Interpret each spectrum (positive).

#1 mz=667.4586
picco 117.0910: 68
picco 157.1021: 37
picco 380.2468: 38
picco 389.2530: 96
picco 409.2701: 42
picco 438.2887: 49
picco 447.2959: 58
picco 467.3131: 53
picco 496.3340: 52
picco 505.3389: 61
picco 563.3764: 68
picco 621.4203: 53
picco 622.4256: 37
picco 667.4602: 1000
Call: Precursor loses C2H6O to 621.4203. No formula scored well. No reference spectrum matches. It comes off at 11.1 min.

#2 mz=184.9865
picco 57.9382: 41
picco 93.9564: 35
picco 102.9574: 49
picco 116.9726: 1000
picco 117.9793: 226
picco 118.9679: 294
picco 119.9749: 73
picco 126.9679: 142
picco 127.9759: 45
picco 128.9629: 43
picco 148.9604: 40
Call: Likely inorganic or metal-containing ion. (p = 0.80). It comes off at 11.1 min.

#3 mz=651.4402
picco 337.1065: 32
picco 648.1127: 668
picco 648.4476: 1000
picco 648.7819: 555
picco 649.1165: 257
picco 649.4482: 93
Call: Tentative composition C35H65NaO7P+. This ion alone may not settle the call. Some main peaks are unassigned, so the spectrum may be mixed. It comes off at 11.0 min.

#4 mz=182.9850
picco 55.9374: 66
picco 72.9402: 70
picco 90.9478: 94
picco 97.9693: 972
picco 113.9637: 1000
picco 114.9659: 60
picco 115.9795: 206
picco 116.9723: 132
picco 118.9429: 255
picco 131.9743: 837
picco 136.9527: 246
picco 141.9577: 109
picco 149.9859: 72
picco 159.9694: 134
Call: Likely inorganic or metal-containing ion. (p = 0.80). It comes off at 12.4 min.

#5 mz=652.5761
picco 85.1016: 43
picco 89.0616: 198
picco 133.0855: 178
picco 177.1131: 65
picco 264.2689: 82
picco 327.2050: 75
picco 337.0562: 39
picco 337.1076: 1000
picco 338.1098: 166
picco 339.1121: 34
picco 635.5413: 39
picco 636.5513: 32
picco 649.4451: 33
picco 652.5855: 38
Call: Likely formula C36H74O8 ([M+NH4]+, ion C36H78NO8+). It comes off at 10.6 min.

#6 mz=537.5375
picco 281.2965: 150 = C18H37N2+
picco 282.2804: 1000 = C18H36NO+
picco 283.2841: 207
picco 299.3072: 222 = C18H39N2O+
picco 300.3103: 47
picco 336.8022: 48
picco 381.8011: 42
picco 426.8000: 58
Call: [M+H]+ of C34H68N2O2; a weak lead is N-[2-(hexadecanoylamino)ethyl]hexadecanamide, CCCCCCCCCCCCCCCC(=O)NCCNC(=O)CCCCCCCCCCCCCCC or something close to it. Class: Fatty Acyls. (p = 0.66). It comes off at 11.3 min.
Chance of each structure for C34H68N2O2 [M+H]+: N-[2-(hexadecanoylamino)ethyl]hexadecanamide, CCCCCCCCCCCCCCCC(=O)NCCNC(=O)CCCCCCCCCCCCCCC: 0.66; other: 0.34

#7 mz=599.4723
picco 81.0715: 58 = C6H9+
picco 317.1730: 129 = C19H25O4+
picco 411.3639: 1000 = C29H47O+
picco 412.3684: 409
picco 597.3154: 48
Call: Likely formula C38H62O5 ([M+H]+, ion C38H63O5+). (p = 0.74). It comes off at 10.2 min.
Chance of each structure for C38H62O5 [M+H]+: CCC(CCC(C)C1CCC2C3C(=O)C=C4CC(OC(=O)CCCCCCCC(=O)O)CCC4(C)C3CCC12C)C(C)C (in silico): 0.15; other: 0.85

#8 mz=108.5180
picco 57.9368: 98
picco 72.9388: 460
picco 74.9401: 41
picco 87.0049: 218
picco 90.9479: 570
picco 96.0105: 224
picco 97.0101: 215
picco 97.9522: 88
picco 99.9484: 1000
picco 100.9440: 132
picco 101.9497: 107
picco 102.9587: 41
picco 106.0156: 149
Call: Likely inorganic or metal-containing ion. A better scan would help confirm this. (p = 0.78). It comes off at 12.2 min.

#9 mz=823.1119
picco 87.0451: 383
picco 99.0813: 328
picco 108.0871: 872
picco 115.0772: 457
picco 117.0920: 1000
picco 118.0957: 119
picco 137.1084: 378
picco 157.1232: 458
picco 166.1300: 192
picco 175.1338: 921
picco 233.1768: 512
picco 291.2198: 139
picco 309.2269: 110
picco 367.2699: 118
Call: Low-mass fragments fit 137.1084 C8H13N2+, 115.0772 C6H11O2+, 87.0451 C4H7O2+. No formula scored well. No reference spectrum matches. It comes off at 10.0 min.

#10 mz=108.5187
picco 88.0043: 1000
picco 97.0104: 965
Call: Likely inorganic or metal-containing ion. A better scan would help confirm this. (p = 0.76). It comes off at 10.5 min.

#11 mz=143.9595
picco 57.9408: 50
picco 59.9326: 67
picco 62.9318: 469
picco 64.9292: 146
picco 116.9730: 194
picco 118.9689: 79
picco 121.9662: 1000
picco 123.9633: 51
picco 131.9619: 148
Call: Likely inorganic or metal-containing ion. (p = 0.80). It comes off at 11.7 min.

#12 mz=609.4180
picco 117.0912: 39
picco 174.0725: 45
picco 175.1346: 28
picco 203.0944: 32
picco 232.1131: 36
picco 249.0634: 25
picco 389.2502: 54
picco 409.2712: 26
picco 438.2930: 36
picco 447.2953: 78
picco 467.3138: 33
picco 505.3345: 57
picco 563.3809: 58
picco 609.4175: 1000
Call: Precursor loses C2H6O to 563.3809. No formula scored well. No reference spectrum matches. It comes off at 10.5 min.

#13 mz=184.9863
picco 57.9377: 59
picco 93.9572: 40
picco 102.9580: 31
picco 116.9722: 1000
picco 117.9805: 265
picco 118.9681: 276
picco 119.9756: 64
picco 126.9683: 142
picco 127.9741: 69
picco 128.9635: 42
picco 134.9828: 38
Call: Likely inorganic or metal-containing ion. (p = 0.80). It comes off at 11.6 min.

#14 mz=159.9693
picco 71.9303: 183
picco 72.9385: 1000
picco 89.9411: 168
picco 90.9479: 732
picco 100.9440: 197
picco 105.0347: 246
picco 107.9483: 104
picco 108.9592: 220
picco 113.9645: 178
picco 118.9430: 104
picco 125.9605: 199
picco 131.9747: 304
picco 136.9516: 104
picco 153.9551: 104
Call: Likely inorganic or metal-containing ion. (p = 0.80). It comes off at 12.4 min.

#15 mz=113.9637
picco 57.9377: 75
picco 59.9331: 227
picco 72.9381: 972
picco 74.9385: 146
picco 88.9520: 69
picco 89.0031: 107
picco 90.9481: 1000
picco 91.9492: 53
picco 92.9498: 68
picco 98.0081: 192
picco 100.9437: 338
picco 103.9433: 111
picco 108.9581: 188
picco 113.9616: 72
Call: Likely inorganic or metal-containing ion. (p = 0.80). It comes off at 12.2 min.

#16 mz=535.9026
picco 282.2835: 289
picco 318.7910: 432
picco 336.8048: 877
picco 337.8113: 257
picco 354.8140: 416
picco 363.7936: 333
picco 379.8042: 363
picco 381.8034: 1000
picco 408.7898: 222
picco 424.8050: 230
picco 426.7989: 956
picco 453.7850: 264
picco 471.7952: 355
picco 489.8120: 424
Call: Likely inorganic or metal-containing ion. (p = 0.80). It comes off at 10.4 min.

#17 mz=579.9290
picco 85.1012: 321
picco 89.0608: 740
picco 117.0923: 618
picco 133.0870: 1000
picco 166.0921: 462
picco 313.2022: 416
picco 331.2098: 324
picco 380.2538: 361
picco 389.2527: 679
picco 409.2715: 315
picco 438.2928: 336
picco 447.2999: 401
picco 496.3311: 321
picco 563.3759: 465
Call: Low-mass fragments fit 89.0608 C4H9O2+, 85.1012 C6H13+. Often a marker: 89.0608 (polyethylene glycol unit); isomers are possible. No formula scored well. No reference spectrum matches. It comes off at 10.4 min.

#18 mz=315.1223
picco 84.9609: 39
picco 105.0341: 385 = C7H5O+ benzoyl
picco 149.0597: 1000 = C9H9O2+ (*CCOC(=O)c1ccccc1)
picco 150.0630: 115
picco 174.8994: 59
picco 192.9110: 79
picco 210.9196: 57
Call: Likely Diethylene glycol dibenzoate, O=C(OCCOCCOC(=O)c1ccccc1)c1ccccc1 (C18H18O5, [M+H]+). A better scan would help confirm this. (p = 0.71). It comes off at 12.4 min.
Chance of each structure for C18H18O5 [M+H]+: Diethylene glycol dibenzoate, O=C(OCCOCCOC(=O)c1ccccc1)c1ccccc1: 0.71; other: 0.29

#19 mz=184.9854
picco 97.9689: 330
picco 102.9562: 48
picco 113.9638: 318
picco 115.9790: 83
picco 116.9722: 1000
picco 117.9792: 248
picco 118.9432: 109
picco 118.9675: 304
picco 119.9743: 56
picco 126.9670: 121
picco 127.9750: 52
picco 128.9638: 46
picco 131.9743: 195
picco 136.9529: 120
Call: Likely inorganic or metal-containing ion. (p = 0.80). It comes off at 12.2 min.

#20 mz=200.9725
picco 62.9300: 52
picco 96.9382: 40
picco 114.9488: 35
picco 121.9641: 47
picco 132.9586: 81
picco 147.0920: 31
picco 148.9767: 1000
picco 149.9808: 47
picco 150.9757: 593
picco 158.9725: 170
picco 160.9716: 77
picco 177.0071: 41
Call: Likely inorganic or metal-containing ion. (p = 0.80). It comes off at 12.1 min.

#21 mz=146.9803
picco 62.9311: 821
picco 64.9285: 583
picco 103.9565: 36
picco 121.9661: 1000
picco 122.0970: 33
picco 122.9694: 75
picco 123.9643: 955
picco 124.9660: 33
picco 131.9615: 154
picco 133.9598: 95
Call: Likely inorganic or metal-containing ion. (p = 0.80). It comes off at 12.2 min.

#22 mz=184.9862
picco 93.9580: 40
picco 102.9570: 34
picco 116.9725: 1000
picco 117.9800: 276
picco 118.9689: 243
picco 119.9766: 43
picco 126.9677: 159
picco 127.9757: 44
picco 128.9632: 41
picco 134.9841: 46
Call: Likely inorganic or metal-containing ion. (p = 0.80). It comes off at 10.6 min.

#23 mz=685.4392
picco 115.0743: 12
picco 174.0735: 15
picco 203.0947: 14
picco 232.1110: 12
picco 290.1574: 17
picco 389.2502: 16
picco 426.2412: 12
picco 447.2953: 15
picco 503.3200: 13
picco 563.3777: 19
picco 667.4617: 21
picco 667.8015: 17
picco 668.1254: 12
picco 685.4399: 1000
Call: Ion formula C42H63NaO4P+; adduct and structure open. This ion alone may not settle the call. It comes off at 11.3 min.

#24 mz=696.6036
picco 71.0869: 80 = C5H11+
picco 89.0610: 455
picco 117.0928: 100 = C6H13O2+
picco 127.1458: 80
picco 133.0863: 1000
picco 177.1159: 533
picco 221.1389: 153
picco 265.1639: 116 = C12H25O6+
picco 371.2312: 143
picco 397.4061: 83
picco 398.4059: 92
picco 679.5728: 242 = C38H79O9+ (NH3 lost)
picco 680.5771: 144
picco 696.6017: 226 = C38H82NO9+ (precursor)
Call: Tentative composition C38H82NO9+. Class: Organooxygen compounds. (p = 0.90). It comes off at 10.5 min.

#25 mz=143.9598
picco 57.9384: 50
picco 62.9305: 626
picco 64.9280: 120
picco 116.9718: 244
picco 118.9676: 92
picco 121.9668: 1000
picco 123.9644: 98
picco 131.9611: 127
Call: Likely inorganic or metal-containing ion. (p = 0.80). It comes off at 10.6 min.

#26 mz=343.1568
picco 105.0347: 1000 = C7H5O+
picco 106.0374: 61
picco 163.0767: 790 = C10H11O2+
picco 164.0815: 129
picco 283.0232: 38
Call: Tentatively Di(propylene glycol) dibenzoate, CC(COCC(C)OC(=O)c1ccccc1)OC(=O)c1ccccc1 (C20H22O5, [M+H]+). Class: Benzene and substituted derivatives. (p = 0.61). It comes off at 12.5 min.
Chance of each structure for C20H22O5 [M+H]+: Di(propylene glycol) dibenzoate, CC(COCC(C)OC(=O)c1ccccc1)OC(=O)c1ccccc1: 0.61; 2-(2-benzoyloxypropoxy)propyl benzoate, CC(COC(=O)c1ccccc1)OCC(C)OC(=O)c1ccccc1: 0.11; 3-(3-benzoyloxypropoxy)propyl benzoate, O=C(OCCCOCCCOC(=O)c1ccccc1)c1ccccc1: 0.10; 2-(1-benzoyloxypropan-2-yloxy)propyl benzoate, CC(COC(=O)c1ccccc1)OC(C)COC(=O)c1ccccc1: 0.09; other: 0.09

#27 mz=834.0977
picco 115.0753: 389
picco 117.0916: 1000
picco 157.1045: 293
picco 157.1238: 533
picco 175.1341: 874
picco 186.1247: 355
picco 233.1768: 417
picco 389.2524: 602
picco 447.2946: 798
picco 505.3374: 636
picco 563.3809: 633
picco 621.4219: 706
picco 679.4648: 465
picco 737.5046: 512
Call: No formula scored well. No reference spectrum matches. It comes off at 10.0 min.

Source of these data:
Sample origin: Homo sapiens
Instrument: maXis
Preparation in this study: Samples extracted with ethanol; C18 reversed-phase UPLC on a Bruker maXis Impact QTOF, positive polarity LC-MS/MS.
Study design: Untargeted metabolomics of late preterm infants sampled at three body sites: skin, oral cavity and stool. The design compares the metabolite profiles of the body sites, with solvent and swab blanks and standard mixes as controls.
Clinical group: healthy late preterm infant
Material: oral cavity swab
Method: C18 RP-UPLC maXis Impact positive mode
